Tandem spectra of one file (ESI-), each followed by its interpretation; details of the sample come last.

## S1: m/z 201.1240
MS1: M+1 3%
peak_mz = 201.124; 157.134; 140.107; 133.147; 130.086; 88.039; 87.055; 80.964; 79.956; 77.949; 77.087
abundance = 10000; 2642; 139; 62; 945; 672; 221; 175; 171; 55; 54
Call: [M-H]- of C9H18N2O3; probably Ala-Leu, CC(C)CC(NC(=O)C(C)N)C(=O)O or a near isomer. This scan alone may not settle the call. Retention 5.2 min.
Fragment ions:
157.134: C8H17N2O- (loss of CO2)
201.124: C9H17N2O3- precursor
Possible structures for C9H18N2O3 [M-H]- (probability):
Ala-Leu, CC(C)CC(NC(=O)C(C)N)C(=O)O 0.73
other 0.27

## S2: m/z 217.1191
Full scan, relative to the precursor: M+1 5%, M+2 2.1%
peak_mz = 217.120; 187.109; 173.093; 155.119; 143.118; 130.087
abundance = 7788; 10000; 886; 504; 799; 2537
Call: C9H17N2O4-; most likely C9H18N2O4 as [M-H]-. No structure assigned. This scan alone may not settle the call. Retention 5.8 min.
Fragment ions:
143.118: C7H15N2O- (loss of C2H2O3)
155.119: C8H15N2O- (loss of CH2O3)
173.093: C7H13N2O3- (loss of C2H4O)
187.109: C8H15N2O3- (loss of CH2O)
217.120: C9H17N2O4- precursor
Possible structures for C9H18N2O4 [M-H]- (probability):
Leu-Ser, CC(C)CC(N)C(=O)NC(CO)C(=O)O 0.14
isoleucylserine, CCC(C)C(N)C(=O)NC(CO)C(=O)O 0.10
other 0.76

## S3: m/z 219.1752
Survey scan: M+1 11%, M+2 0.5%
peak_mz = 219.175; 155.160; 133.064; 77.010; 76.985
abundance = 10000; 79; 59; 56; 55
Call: Best ion formula, uncertain: C15H23O-. This scan alone may not settle the call. Retention 6.8 min.

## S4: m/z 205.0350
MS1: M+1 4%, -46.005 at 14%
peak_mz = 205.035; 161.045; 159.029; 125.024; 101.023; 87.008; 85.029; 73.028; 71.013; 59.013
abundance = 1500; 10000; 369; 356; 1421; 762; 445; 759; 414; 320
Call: Best ion formula, uncertain: C7H9O7-. This spectrum alone may not be enough to confirm it. Retention 7.2 min.
Fragment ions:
161.045: C6H9O5- (loss of CO2)
205.035: C7H9O7- precursor

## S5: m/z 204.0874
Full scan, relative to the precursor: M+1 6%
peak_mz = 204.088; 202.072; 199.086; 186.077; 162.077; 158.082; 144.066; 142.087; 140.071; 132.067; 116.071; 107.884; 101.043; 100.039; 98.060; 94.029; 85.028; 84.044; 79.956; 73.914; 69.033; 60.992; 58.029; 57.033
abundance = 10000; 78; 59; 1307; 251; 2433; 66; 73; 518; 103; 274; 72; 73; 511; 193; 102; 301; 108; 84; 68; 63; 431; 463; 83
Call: The ion is C8H14NO5-. This scan alone may not settle the call. Retention 7.6 min.
Fragment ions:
98.060: C5H8NO-
132.067: C5H10NO3- (loss of C3H4O2)
140.071: C7H10NO2- (loss of CH2O2 + H2O)
158.082: C7H12NO3- (loss of CH2O2)
162.077: C6H12NO4- (loss of C2H2O)
186.077: C8H12NO4- (loss of H2O)
204.088: C8H14NO5- precursor

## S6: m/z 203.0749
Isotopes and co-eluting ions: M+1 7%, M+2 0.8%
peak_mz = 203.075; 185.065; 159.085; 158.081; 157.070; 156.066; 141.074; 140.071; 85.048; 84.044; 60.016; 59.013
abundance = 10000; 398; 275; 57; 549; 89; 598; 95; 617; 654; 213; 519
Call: Precursor loses H2O to 185.065, CO2 to 159.085, CH2O2 to 157.070. Formula: undetermined. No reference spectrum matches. Retention 7.9 min.

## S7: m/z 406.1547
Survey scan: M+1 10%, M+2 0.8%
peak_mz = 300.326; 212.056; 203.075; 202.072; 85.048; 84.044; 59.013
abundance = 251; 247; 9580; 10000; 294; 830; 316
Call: The ion is C16H25N2O10-. The selected precursor is its M+1 isotope peak. Retention 7.9 min.

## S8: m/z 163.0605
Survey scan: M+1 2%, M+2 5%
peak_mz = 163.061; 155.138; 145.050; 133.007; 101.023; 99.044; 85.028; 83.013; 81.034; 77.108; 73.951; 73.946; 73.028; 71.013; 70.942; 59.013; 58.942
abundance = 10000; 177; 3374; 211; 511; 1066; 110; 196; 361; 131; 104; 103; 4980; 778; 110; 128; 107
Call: Best ion formula, uncertain: C6H11O5-. This scan alone may not settle the call. Retention 7.9 min.

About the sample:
Sample origin: Homo sapiens
MS platform: Thermo Q Exactive HF hybrid Orbitrap
Material: feces
Clinical group: not peanut allergic (tolerant)
Run details: chromatography: HILIC; SeQuant ZIC-pHILIC (150 x 2.1 mm,5um); allergic infant: Tolerant 8 yrs
Project: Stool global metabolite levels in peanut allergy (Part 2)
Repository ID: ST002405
